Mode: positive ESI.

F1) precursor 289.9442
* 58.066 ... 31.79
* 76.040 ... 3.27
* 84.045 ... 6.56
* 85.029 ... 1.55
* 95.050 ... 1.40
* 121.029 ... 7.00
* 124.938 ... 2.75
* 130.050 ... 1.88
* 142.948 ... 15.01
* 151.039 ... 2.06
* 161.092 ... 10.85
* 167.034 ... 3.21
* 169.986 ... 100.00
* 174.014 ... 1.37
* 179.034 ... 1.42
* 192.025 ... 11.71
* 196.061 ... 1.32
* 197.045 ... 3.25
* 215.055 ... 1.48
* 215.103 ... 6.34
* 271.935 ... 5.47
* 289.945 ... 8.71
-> Low-mass fragments fit 84.045 C4H6NO+, 58.066 C3H8N+. Formula: undetermined. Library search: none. Elutes at 0.4 min.

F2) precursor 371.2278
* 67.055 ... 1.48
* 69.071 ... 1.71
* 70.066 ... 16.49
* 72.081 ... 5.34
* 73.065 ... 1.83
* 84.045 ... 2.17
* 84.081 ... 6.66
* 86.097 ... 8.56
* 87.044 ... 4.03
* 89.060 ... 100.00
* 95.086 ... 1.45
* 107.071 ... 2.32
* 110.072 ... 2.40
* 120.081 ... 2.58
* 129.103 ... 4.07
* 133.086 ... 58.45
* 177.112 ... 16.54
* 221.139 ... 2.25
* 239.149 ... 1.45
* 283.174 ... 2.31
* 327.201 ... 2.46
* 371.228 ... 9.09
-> Low-mass fragments fit 89.060 C4H9O2+, 86.097 C5H12N+, 84.081 C5H10N+, 72.081 C4H10N+, 70.066 C4H8N+. Ranked ion formulas (unconfirmed): C17H31N4O5+, score 0.42. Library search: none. Elutes at 2.2 min.

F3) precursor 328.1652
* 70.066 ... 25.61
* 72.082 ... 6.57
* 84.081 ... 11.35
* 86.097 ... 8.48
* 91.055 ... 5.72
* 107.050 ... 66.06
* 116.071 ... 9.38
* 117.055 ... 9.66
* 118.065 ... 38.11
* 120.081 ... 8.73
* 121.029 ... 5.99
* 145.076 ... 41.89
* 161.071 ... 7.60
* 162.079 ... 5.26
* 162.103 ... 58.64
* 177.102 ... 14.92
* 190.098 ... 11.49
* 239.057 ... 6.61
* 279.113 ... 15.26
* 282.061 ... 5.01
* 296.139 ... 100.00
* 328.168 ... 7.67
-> Tentative composition C18H22N3O3+. Another ion of the same compound would help confirm this. Confidence 0.76. Elutes at 2.2 min.
Peak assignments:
- 70.066 C4H8N+
- 72.082 C4H10N+
- 84.081 C5H10N+
- 86.097 C5H12N+
- 91.055 C7H7+
- 107.050 C7H7O+
- 116.071 C5H10NO2+
- 117.055 C5H9O3+
- 118.065 C8H8N+
- 120.081 C8H10N+
- 121.029 C7H5O2+
- 145.076 C9H9N2+
- 161.071 C9H9N2O+
- 162.103 C9H12N3+
- 177.102 C10H13N2O+
- 190.098 C10H12N3O+
- 279.113 C17H15N2O2+
- 296.139 C17H18N3O2+
- 328.168 C18H22N3O3+ precursor

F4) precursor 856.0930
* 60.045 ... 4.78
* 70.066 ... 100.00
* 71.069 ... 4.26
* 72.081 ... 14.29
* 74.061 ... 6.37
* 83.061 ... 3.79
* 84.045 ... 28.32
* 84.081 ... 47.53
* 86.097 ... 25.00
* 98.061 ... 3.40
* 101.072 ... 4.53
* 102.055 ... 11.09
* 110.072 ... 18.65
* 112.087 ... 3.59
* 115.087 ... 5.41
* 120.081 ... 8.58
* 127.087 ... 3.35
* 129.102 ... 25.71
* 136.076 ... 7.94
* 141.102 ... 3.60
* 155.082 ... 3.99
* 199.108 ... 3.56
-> Low-mass fragments fit 120.081 C8H10N+, 115.087 C5H11N2O+, 110.072 C5H8N3+, 102.055 C4H8NO2+, 86.097 C5H12N+, 84.081 C5H10N+, 84.045 C4H6NO+, 74.061 C3H8NO+, 72.081 C4H10N+, 70.066 C4H8N+. Formula: undetermined. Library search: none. Elutes at 2.3 min.

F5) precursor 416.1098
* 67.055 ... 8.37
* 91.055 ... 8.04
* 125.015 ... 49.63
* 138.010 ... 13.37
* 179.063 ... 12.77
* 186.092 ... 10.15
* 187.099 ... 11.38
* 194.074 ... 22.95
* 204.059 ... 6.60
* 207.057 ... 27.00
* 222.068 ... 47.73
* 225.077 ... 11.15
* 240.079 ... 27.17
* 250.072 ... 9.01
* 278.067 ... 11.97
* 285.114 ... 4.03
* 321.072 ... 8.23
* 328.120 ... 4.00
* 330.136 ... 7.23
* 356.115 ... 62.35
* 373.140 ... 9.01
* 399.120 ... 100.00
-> C18H23ClNO8+; most likely C18H22ClNO8 as [M+H]+. No structure assigned. A better scan would help confirm this. Confidence 0.88. Elutes at 2.5 min.
Structure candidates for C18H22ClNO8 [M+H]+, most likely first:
- O=C(O)C1OC(ONC2(c3ccccc3Cl)CCCCC2=O)C(O)C(O)C1O (in silico) 0.17
- something else 0.83
Peak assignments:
- 67.055 C5H7+
- 91.055 C7H7+
- 125.015 C7H6Cl+
- 138.010 C7H5ClN+
- 179.063 C11H12Cl+
- 186.092 C12H12NO+
- 187.099 C12H13NO+•
- 194.074 C11H13ClN+
- 204.059 C12H11ClN+
- 222.068 C12H13ClNO+
- 225.077 C11H13O5+
- 240.079 C12H15ClNO2+
- 250.072 C12H12NO5+
- 278.067 C13H12NO6+
- 285.114 C17H17O4+
- 328.120 C18H18NO5+
- 330.136 C18H20NO5+

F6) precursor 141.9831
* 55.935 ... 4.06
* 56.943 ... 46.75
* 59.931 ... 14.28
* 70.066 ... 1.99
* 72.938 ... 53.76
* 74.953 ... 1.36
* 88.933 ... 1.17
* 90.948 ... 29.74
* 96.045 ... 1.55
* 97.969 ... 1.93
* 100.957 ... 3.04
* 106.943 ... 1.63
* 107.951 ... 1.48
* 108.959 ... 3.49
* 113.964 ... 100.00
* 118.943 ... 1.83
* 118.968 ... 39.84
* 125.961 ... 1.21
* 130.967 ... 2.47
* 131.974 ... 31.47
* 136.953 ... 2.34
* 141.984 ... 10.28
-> Reads as inorganic or metal-containing ion. Confidence 0.80. Elutes at 6.0 min.

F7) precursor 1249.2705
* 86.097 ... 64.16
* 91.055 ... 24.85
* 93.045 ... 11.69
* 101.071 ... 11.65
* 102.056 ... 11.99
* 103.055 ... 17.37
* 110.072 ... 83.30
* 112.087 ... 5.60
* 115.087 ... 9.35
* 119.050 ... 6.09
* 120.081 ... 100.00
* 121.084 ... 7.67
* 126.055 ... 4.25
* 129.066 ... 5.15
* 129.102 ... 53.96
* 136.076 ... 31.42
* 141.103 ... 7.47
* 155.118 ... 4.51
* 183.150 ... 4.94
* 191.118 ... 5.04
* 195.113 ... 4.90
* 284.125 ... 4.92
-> Low-mass fragments fit 129.066 C5H9N2O2+, 120.081 C8H10N+, 115.087 C5H11N2O+, 112.087 C5H10N3+, 110.072 C5H8N3+, 103.055 C8H7+, 102.056 C4H8NO2+, 101.071 C4H9N2O+, 93.045 C5H5N2+, 91.055 C7H7+, 86.097 C5H12N+. Formula: undetermined. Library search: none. Elutes at 6.0 min.

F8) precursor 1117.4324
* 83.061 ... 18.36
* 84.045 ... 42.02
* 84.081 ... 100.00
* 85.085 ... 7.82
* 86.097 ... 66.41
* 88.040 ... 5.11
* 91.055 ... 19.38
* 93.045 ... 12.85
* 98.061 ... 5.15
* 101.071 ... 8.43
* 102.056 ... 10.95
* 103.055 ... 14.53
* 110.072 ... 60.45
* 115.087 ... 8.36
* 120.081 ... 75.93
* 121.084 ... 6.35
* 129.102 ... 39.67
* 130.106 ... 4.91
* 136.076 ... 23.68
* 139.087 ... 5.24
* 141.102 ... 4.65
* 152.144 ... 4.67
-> Low-mass fragments fit 120.081 C8H10N+, 115.087 C5H11N2O+, 110.072 C5H8N3+, 103.055 C8H7+, 102.056 C4H8NO2+, 101.071 C4H9N2O+, 98.061 C5H8NO+, 93.045 C5H5N2+, 91.055 C7H7+, 88.040 C3H6NO2+, 86.097 C5H12N+, 84.081 C5H10N+, 84.045 C4H6NO+, 83.061 C4H7N2+. Formula: undetermined. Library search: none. Elutes at 6.0 min.

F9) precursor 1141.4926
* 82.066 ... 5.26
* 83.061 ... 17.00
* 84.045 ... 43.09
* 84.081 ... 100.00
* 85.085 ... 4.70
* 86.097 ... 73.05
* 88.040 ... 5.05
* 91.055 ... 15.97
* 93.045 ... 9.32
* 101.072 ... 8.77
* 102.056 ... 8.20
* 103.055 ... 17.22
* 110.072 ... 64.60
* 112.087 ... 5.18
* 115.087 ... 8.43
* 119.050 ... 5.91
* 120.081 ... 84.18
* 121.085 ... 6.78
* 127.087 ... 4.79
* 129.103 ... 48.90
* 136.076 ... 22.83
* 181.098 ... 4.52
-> Low-mass fragments fit 120.081 C8H10N+, 115.087 C5H11N2O+, 112.087 C5H10N3+, 110.072 C5H8N3+, 103.055 C8H7+, 102.056 C4H8NO2+, 101.072 C4H9N2O+, 93.045 C5H5N2+, 91.055 C7H7+, 88.040 C3H6NO2+, 86.097 C5H12N+, 84.081 C5H10N+, 84.045 C4H6NO+, 83.061 C4H7N2+, 82.066 C5H8N+. Formula: undetermined. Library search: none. Elutes at 6.0 min.

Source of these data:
Species: Mus musculus
Mass spectrometer: Q Exactive Plus
Sample: extract: methanol-water then dichloromethane-methanol; method: C8 reverse phase, positive polarity, ddMS2, Q Exactive Plus; latitude and longitude as deposited: 35.19 N, 97.44 W; treatment: influenza A virus infection; material: lung tissue; health: influenza
Project: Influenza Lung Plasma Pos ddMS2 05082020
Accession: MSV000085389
